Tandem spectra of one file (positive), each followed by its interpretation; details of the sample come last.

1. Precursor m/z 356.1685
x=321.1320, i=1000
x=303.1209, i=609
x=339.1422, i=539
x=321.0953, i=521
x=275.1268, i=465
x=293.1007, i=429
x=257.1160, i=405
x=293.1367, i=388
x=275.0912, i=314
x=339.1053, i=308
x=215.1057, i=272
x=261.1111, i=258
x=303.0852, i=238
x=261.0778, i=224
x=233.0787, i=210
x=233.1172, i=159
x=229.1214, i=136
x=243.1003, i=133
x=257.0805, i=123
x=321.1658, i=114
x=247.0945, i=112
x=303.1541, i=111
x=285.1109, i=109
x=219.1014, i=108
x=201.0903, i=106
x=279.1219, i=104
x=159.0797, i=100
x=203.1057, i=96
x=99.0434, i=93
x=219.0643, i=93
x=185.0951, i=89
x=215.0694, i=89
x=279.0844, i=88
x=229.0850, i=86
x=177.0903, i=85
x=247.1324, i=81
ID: Probably not a sample metabolite as such: calcium adduct ion, CaC13H32O8+. Estimated probability 0.91. Eluted at 258 s.

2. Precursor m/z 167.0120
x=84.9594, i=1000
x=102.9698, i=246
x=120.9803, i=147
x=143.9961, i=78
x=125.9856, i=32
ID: Likely inorganic or metal-containing ion. Estimated probability 0.80. Eluted at 262 s.

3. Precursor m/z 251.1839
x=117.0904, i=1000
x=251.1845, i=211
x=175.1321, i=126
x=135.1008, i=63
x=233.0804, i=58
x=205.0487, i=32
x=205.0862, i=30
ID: Likely formula C12H26O5 ([M+H]+, ion C12H27O5+). Likely class: Organooxygen compounds. A better scan would help confirm this. Estimated probability 0.92. Eluted at 263 s.
Candidates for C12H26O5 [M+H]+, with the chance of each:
Tetrapropylene glycol, CC(O)COC(C)COC(C)COC(C)CO, p=0.37
3-[3-[3-(3-hydroxypropoxy)propoxy]propoxy]propan-1-ol, OCCCOCCCOCCCOCCCO, p=0.10
CC(O)COC(C)COCC(C)OCC(C)O, p=0.06
something else, p=0.47
Peaks:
m/z 117.0904 C6H13O2+
m/z 135.1008 C6H15O3+
m/z 175.1321 C9H19O3+ (loss of C3H8O2)
m/z 251.1845 precursor

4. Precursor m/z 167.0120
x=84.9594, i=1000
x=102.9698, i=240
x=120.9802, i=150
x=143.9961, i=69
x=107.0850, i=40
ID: Likely inorganic or metal-containing ion. Estimated probability 0.80. Eluted at 274 s.

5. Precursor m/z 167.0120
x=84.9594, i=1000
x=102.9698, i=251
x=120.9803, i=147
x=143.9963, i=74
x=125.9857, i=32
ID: Likely inorganic or metal-containing ion. Estimated probability 0.80. Eluted at 279 s.

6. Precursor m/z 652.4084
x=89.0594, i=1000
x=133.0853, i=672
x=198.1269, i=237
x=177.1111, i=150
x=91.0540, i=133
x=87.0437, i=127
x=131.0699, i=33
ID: Ion formula probably C28H62NO15+. Likely class: Organooxygen compounds. Estimated probability 0.90. Eluted at 283 s.
Peaks:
m/z 87.0437 C4H7O2+
m/z 89.0594 C4H9O2+
m/z 91.0540 C7H7+
m/z 133.0853 C6H13O3+
m/z 177.1111 C8H17O4+
m/z 198.1269 C14H16N+

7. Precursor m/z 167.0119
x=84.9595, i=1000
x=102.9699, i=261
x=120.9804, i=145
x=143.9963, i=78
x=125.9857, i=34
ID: Likely inorganic or metal-containing ion. Estimated probability 0.80. Eluted at 285 s.

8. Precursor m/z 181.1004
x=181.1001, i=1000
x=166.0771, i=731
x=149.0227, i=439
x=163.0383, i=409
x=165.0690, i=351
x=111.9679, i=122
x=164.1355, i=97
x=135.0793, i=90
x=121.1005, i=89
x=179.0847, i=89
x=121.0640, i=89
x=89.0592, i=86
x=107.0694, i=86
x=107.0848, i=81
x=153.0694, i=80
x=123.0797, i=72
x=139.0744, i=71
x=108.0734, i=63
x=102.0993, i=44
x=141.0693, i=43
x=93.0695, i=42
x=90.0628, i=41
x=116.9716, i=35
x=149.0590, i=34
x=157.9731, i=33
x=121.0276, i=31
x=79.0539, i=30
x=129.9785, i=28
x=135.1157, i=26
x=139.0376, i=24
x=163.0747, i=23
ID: Ion formula probably C14H13+. Eluted at 289 s.

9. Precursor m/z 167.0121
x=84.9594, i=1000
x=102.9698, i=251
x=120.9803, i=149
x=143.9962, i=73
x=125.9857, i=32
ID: Likely inorganic or metal-containing ion. Estimated probability 0.80. Eluted at 291 s.

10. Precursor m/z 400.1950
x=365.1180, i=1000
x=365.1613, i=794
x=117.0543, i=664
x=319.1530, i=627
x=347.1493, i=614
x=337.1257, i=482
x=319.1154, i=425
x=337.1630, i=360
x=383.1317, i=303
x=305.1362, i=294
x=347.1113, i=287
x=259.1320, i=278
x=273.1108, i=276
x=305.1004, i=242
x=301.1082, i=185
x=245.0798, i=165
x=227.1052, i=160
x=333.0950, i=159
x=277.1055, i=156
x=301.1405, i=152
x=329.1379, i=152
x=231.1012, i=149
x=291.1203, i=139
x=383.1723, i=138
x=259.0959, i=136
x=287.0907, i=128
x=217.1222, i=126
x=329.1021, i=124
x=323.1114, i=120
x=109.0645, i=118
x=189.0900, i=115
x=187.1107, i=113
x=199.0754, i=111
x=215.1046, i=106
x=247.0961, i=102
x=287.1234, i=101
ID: Ion formula C19H30NO8+; adduct and structure open. A better scan would help confirm this. Eluted at 292 s.

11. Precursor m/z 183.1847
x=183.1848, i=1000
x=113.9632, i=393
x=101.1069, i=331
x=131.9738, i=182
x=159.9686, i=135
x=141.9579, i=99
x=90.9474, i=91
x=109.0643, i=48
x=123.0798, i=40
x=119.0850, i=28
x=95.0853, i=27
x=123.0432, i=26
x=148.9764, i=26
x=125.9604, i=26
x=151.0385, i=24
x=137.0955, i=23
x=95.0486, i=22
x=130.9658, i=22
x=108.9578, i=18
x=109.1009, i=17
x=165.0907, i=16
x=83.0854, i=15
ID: Ion formula probably C11H23N2+. A better scan would help confirm this. Eluted at 293 s.

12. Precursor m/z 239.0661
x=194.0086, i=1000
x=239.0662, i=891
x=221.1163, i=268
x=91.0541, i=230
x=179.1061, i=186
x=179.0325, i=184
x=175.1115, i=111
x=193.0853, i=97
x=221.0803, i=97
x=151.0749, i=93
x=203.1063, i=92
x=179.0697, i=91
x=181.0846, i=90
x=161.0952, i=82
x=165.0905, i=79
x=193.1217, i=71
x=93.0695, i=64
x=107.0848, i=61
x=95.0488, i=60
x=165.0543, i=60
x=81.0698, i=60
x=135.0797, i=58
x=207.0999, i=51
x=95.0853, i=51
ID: Likely formula C11H14N2S2 ([M+H]+, ion C11H15N2S2+). A better scan would help confirm this. Estimated probability 0.74. Eluted at 296 s.
Peaks:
m/z 81.0698 C6H9+
m/z 91.0541 C7H7+
m/z 93.0695 C7H9+
m/z 95.0853 C7H11+
m/z 107.0848 C8H11+
m/z 194.0086 C9H8NS2+ (loss of C2H7N)
m/z 239.0662 precursor

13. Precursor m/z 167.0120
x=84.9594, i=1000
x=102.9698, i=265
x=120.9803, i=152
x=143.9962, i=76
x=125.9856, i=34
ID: Likely inorganic or metal-containing ion. Estimated probability 0.80. Eluted at 297 s.

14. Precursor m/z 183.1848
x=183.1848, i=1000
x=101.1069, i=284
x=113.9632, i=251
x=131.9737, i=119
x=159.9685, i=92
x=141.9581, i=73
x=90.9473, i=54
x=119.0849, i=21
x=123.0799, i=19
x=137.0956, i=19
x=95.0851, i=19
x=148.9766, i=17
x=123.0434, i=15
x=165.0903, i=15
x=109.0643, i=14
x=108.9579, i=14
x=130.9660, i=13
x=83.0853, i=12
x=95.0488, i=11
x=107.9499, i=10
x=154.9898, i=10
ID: Ion formula probably C11H23N2+. A better scan would help confirm this. Eluted at 298 s.

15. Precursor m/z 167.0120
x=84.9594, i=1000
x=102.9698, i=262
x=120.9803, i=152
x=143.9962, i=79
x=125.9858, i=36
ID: Likely inorganic or metal-containing ion. Estimated probability 0.80. Eluted at 303 s.

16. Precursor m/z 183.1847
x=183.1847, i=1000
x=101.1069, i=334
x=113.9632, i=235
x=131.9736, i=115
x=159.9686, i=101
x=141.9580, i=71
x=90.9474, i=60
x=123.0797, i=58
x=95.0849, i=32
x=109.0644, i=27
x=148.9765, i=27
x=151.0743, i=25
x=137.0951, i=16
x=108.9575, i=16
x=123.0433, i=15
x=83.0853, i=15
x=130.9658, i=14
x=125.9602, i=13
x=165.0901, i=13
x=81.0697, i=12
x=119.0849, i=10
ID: Ion formula probably C11H23N2+. A better scan would help confirm this. Eluted at 304 s.

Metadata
Source given for the study: environmental samples
Acquired on: Q Exactive
Study design: Non-targeted LC-MS/MS of dissolved organic matter extracted from Amazon rain-forest soil water. Samples appear to be taken at several sites, replicate plots and depths or times, alongside blanks and QC runs.
Material: soil dissolved organic matter
Setting: Amazon rain-forest soil
Method: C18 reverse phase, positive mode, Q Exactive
Extract: solid phase extraction (PPL), methanol
Title: Soil DOM
Tags: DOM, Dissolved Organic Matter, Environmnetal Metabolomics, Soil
